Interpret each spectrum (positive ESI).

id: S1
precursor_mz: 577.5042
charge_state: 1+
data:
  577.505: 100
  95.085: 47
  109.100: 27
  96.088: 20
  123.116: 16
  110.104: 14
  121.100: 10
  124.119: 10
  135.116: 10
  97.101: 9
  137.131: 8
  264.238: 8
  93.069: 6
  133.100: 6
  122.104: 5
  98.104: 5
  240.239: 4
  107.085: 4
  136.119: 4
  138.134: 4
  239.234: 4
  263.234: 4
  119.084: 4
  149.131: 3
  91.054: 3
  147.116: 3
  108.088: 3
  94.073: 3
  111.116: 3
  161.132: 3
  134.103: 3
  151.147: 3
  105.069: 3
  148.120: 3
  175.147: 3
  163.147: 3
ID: Small ions: 163.147 C12H19+, 161.132 C12H17+, 151.147 C11H19+, 149.131 C11H17+, 147.116 C11H15+, 137.131 C10H17+, 135.116 C10H15+, 133.100 C10H13+, 123.116 C9H15+, 121.100 C9H13+, 119.084 C9H11+, 111.116 C8H15+, 109.100 C8H13+, 107.085 C8H11+, 105.069 C8H9+, 97.101 C7H13+, 95.085 C7H11+, 93.069 C7H9+, 91.054 C7H7+. No confident formula. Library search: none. Retention 43.4 min.

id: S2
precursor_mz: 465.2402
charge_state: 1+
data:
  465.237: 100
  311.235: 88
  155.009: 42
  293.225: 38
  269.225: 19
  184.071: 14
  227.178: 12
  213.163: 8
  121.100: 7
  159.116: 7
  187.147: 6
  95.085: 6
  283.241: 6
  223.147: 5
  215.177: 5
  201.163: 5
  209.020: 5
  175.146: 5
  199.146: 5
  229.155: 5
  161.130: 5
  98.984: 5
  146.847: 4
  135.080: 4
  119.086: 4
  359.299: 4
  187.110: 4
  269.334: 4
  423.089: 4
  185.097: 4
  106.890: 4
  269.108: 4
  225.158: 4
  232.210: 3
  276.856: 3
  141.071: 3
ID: Small ions: 159.116 C12H15+, 135.080 C9H11O+, 121.100 C9H13+, 95.085 C7H11+. Formula candidates: C23H38NaO8+, score 0.09. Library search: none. Retention 42.0 min.

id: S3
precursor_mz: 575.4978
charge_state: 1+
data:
  575.499: 100  # C37H67O4+ precursor
  95.085: 73  # C7H11+
  109.100: 46  # C8H13+
  123.116: 30  # C9H15+
  97.101: 17  # C7H13+
  263.235: 17  # C18H31O+
  137.131: 16  # C10H17+
  135.116: 14  # C10H15+
  121.100: 14  # C9H13+
  239.235: 13  # C16H31O+
  93.069: 12  # C7H9+
  107.085: 12  # C8H11+
  133.100: 8  # C10H13+
  161.131: 7  # C12H17+
  175.147: 7  # C13H19+
  147.116: 7  # C11H15+
  163.147: 6  # C12H19+
  119.085: 6  # C9H11+
  245.225: 6  # C18H29+
  111.116: 6  # C8H15+
  149.131: 6  # C11H17+
  151.147: 5  # C11H19+
  91.054: 4  # C7H7+
  105.069: 4  # C8H9+
  221.225: 3  # C16H29+
  153.127: 3  # C10H17O+
  203.177: 3
  189.163: 3
  97.064: 3
  177.162: 3
  165.162: 2
  139.111: 2
  111.080: 1
  447.191: 1
  334.192: 1
  364.419: 1
ID: Best ion formula, uncertain: C37H67O4+. (p = 0.56). Retention 42.2 min.

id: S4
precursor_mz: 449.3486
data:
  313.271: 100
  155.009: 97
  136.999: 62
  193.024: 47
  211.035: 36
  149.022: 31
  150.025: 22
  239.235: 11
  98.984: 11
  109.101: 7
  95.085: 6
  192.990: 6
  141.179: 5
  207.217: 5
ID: Small ions: 109.101 C8H13+, 95.085 C7H11+. No confident formula. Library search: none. Retention 43.6 min.

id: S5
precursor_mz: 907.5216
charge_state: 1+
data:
  647.492: 100  # C34H73NaO7P+
  282.925: 23
  625.434: 13
  889.448: 5
  665.472: 4
  648.504: 2
  577.235: 1
  745.530: 1
  602.551: 1
  595.439: 1
  603.363: 1
  651.221: 1
ID: Ion C47H81NaO13P+, likely [M+Na]+ of C47H81O13P; structure open. Likely class: Glycerophospholipids. A better scan would help confirm this. (p = 0.91). Retention 42.6 min.

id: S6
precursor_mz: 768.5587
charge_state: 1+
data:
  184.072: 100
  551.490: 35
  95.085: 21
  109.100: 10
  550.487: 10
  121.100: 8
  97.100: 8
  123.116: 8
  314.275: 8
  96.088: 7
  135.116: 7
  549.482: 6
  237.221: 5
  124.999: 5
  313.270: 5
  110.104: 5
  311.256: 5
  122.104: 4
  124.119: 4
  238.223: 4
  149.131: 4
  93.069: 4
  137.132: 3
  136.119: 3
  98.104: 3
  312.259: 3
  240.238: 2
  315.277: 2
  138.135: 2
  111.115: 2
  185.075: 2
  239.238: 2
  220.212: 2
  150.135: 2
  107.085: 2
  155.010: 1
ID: Small ions: 135.116 C10H15+, 123.116 C9H15+, 121.100 C9H13+, 109.100 C8H13+, 97.100 C7H13+, 95.085 C7H11+. No confident formula. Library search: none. Retention 42.1 min.

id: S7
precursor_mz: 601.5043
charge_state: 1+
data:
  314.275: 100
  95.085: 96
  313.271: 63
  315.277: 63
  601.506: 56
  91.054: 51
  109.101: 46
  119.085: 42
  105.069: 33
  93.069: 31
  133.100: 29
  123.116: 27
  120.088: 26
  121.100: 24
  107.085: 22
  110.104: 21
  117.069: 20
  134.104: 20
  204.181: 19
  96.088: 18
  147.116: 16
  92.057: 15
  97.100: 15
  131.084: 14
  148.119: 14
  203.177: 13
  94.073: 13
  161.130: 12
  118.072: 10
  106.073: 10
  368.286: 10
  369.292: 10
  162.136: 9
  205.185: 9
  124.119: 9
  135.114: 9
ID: Small ions: 147.116 C11H15+, 133.100 C10H13+, 131.084 C10H11+, 123.116 C9H15+, 121.100 C9H13+, 119.085 C9H11+, 117.069 C9H9+, 109.101 C8H13+, 107.085 C8H11+, 105.069 C8H9+, 97.100 C7H13+, 95.085 C7H11+, 93.069 C7H9+, 91.054 C7H7+. Possible markers: 91.054 (benzyl or tropylium). No confident formula. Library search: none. Retention 42.2 min.

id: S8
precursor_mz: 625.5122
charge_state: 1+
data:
  339.265: 100  # C24H35O+
  625.506: 10
  313.301: 10
  369.278: 7  # C25H37O2+
  269.218: 6
  239.203: 5
  171.049: 4
  185.086: 3
  203.121: 3
  213.219: 3
  199.052: 3
  144.995: 3
  201.113: 3
  156.997: 3
  131.038: 3
  340.263: 2
  173.105: 2
  265.247: 2
  393.267: 2
  161.149: 2
  225.152: 2
  187.140: 2
  143.000: 2
  343.180: 2
  607.558: 2
  159.049: 2
  221.107: 2
  241.213: 2
  147.055: 2
  129.029: 2
  175.212: 2
  351.302: 2
  169.107: 2
  295.217: 1
  155.085: 1
  133.040: 1
ID: Ion C41H69O4+, likely [M+H-H2O]+ of C41H70O5; structure open. Likely class: Glycerolipids. A better scan would help confirm this. (p = 0.92). Retention 43.7 min.

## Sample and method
Species: Mus musculus
Method: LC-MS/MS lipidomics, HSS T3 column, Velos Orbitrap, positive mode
Strain: C57BL/6J
Material: lung
Project: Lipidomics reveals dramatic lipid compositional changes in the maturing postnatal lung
